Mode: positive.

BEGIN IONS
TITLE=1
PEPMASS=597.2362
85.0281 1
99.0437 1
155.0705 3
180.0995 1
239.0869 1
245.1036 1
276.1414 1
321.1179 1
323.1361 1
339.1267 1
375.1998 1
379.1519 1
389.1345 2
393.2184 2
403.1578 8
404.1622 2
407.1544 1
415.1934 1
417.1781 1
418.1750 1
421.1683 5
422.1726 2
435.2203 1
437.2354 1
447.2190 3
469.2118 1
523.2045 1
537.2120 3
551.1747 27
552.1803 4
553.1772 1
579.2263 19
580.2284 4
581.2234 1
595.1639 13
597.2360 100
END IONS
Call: Mass differences fit H2O to 579.2263, C2H4O2 to 537.2120. Formula: undetermined. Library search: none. It comes off at 3.4 min.

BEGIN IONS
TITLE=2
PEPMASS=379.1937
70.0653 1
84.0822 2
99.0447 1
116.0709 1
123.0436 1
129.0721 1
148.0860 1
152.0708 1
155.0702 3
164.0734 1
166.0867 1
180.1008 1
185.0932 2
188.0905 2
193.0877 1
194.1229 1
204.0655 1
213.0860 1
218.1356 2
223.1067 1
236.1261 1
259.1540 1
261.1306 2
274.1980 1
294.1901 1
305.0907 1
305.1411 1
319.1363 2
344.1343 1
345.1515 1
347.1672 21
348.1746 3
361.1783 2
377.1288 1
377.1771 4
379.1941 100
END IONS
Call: Mass differences fit CH4O to 347.1672. Small ions: 84.0822 C5H10N+, 70.0653 C4H8N+. Formula: undetermined. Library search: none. It comes off at 3.4 min.

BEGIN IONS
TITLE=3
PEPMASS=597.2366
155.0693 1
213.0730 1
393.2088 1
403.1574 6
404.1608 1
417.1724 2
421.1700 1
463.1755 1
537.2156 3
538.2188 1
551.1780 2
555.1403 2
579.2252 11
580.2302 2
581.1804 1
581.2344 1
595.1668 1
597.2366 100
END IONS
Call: Mass differences fit H2O to 579.2252, C2H4O2 to 537.2156, C6H12O6 to 417.1724. Tentative formulas, best first: C33H33N4O7+ (87% of fragment height). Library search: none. It comes off at 3.4 min.

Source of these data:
Source: Homo sapiens
Instrument: maXis
Preparation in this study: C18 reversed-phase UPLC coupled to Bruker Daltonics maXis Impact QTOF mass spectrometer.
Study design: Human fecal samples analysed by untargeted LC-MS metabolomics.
Sample metadata: method: C18 reversed-phase UPLC, Bruker maXis Impact QTOF; material: feces
Title: ONR - Human- QTOF
Tags: human, fecal
